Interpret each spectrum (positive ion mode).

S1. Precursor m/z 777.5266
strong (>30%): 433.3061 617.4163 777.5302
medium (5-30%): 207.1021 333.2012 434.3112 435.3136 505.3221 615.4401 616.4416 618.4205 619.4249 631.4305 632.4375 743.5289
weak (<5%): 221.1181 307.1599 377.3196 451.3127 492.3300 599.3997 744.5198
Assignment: Tentative composition C43H78KO9+. This ion alone may not settle the call. Retention 559 s.

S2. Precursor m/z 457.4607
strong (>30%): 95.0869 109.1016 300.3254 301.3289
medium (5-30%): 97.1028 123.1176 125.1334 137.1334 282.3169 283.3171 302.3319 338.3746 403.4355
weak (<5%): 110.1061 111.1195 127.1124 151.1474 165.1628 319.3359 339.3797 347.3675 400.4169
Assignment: The ion is C29H61O3+. This scan alone may not settle the call. Some main peaks are unassigned, so the spectrum may be mixed. Retention 560 s.

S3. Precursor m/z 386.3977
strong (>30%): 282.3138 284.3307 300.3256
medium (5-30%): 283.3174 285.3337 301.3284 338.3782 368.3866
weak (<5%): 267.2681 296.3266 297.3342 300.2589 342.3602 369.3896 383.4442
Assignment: Tentative composition C24H52NO2+. This ion alone may not settle the call. Retention 560 s.
Fragment ions: 338.3782 C23H48N+ loss of CH4O2 | 300.3256 C19H42NO+ loss of C5H10O | 284.3307 C19H42N+ loss of C5H10O2

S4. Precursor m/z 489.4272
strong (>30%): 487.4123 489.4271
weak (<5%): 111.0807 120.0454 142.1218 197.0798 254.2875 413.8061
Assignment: Tentative composition C30H58NaO3+. This ion alone may not settle the call. Retention 562 s.

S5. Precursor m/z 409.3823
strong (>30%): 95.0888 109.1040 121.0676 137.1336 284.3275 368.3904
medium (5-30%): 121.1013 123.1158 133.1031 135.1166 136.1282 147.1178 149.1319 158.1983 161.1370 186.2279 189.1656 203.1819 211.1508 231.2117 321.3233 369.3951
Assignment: The ion is C30H49+. This scan alone may not settle the call. Some main peaks are unassigned, so the spectrum may be mixed. Retention 566 s.

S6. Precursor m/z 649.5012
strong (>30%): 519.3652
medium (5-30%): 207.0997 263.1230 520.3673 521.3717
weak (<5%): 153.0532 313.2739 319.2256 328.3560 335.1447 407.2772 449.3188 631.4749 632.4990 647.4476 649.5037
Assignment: Tentative composition C37H70NaO7+. This scan alone may not settle the call. Retention 567 s.
Fragment ions: 649.5037 C37H70NaO7+ precursor | 519.3652 C29H52NaO6+ loss of C8H18O | 313.2739 C19H37O3+ | 207.0997 C10H16NaO3+

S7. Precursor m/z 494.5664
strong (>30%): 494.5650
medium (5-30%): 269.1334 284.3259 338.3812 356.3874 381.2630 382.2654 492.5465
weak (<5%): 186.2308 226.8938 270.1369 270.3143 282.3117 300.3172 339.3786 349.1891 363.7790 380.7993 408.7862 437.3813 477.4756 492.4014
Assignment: Tentative composition C34H72N+. This scan alone may not settle the call. Retention 568 s.

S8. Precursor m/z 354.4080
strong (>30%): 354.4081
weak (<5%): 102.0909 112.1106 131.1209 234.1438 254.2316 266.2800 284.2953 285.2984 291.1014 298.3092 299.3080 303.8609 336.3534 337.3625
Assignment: The ion is C24H52N+. This scan alone may not settle the call. Retention 568 s.

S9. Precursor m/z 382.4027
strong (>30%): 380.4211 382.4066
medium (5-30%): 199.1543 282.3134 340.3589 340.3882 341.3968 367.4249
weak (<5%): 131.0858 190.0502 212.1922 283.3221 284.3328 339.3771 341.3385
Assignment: Tentative composition C25H52NO+. This scan alone may not settle the call. Retention 570 s.

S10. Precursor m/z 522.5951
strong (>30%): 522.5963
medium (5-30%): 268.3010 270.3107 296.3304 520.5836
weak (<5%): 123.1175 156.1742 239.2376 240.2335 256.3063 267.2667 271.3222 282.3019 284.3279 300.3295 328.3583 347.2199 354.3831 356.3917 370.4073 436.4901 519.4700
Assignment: Tentative composition C36H76N+. Retention 573 s.

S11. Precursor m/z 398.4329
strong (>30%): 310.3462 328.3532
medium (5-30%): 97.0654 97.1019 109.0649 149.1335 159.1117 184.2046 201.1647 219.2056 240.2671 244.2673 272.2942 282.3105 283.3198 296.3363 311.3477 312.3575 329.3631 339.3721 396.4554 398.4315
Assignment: Tentative composition C26H56NO+. This scan alone may not settle the call. Retention 574 s.

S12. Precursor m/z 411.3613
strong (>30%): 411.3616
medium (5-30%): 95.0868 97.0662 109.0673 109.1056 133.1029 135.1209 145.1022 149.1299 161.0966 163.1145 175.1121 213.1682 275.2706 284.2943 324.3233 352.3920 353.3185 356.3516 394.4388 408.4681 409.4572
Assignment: Tentative composition C29H47O+. Retention 577 s.

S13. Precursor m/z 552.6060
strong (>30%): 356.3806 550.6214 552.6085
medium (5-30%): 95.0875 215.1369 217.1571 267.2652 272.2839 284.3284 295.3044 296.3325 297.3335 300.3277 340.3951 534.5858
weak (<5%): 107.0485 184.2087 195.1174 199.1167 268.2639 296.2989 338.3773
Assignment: Tentative composition C37H78NO+. Some main peaks are unassigned, so the spectrum may be mixed. Retention 580 s.

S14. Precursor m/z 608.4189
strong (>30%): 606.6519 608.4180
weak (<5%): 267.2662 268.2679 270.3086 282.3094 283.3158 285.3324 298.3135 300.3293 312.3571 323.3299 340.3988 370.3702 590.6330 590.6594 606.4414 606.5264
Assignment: Tentative composition C36H60NNaO3P+. This ion alone may not settle the call. Retention 581 s.

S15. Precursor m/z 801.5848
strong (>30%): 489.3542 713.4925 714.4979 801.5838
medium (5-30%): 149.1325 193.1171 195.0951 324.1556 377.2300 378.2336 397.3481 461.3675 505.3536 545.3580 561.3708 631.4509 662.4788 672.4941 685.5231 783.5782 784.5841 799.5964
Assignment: Precursor loses H2O to 783.5782. Fragments with one fitting formula: 149.1325 C11H17+. Retention 583 s.

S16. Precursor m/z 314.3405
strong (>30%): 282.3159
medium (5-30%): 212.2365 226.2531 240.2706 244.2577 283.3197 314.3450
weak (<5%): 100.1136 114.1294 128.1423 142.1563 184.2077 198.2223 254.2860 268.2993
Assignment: Candidate ion formulas, none certain: C20H44NO+ 0.64. Top candidate: [M+H]+ of C20H43NO. If C20H44NO+: assigned ions: 282.3159 C19H40N+, 268.2993 C18H38N+, 226.2531 C15H32N+, 212.2365 C14H30N+. Precursor loses CH4O to 282.3159. Retention 586 s.

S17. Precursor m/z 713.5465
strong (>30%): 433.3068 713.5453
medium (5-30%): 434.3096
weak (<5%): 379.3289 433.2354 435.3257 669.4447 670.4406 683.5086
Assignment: Tentative composition C46H74NaO4+. Class: Steroids and steroid derivatives. Retention 586 s.
Fragment ions: 713.5453 C46H74NaO4+ precursor | 433.3068 C28H42NaO2+
Structure candidates for C46H74O4 [M+Na]+, most likely first: 30% CCCCCC=CCC=CCCCCCCCC(=O)OC1CCC2(C)C3CCC4(C)C(C(C)C=CC(C)C(C)C)CCC4C34C=CC2(C1)OO4 | 6% Erinarol B, CCCCCC=CCC=CCCCCCCCC(=O)OC1C2=C3CCC(C(C)C=CC(C)C(C)C)C3(C)CCC2C2(C)CCC(O)CC23OC13 | 3% CCCCCC=CCC=CCCCCCCCC(=O)OC1CCC2(C)C3CCC4(C)C(CCC4C(C)C=CC(C)C(C)C)C3=CC(=O)C2(O)C1 (in silico) | 61% none of these

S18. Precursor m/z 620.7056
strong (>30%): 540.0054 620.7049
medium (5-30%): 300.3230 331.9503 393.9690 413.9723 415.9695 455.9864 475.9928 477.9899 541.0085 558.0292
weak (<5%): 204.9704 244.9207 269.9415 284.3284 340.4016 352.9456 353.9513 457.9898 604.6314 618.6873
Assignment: Reads as inorganic or metal-containing ion. Retention 593 s.

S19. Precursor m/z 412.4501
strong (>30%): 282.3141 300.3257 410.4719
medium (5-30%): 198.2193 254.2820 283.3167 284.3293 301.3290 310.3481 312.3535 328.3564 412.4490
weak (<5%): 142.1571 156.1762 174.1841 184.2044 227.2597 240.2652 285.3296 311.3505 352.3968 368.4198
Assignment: The ion is C27H58NO+. This scan alone may not settle the call. Retention 600 s.

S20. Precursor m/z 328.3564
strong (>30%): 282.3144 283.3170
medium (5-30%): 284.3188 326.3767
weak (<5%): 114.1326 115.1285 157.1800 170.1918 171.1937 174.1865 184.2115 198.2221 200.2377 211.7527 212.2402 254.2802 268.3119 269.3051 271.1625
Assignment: The ion is C21H46NO+. This scan alone may not settle the call. Retention 601 s.

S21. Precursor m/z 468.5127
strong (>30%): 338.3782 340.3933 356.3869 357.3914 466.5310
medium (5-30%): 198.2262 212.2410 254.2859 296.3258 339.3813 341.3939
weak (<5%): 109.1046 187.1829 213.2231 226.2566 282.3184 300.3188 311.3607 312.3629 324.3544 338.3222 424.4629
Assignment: Tentative composition C31H66NO+. Retention 604 s.

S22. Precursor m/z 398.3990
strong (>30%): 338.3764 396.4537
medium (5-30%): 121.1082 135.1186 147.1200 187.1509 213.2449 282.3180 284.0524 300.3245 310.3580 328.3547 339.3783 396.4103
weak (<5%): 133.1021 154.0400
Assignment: Tentative composition C25H52NO2+. Retention 604 s.

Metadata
Source: Trachymyrmex septentrionalis fungus garden with fungus
Acquired on: maXis
Method: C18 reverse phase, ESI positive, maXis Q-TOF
Strain: JKS1884
Extract: dichloromethane-methanol 2:1
Material: fungus garden
Study: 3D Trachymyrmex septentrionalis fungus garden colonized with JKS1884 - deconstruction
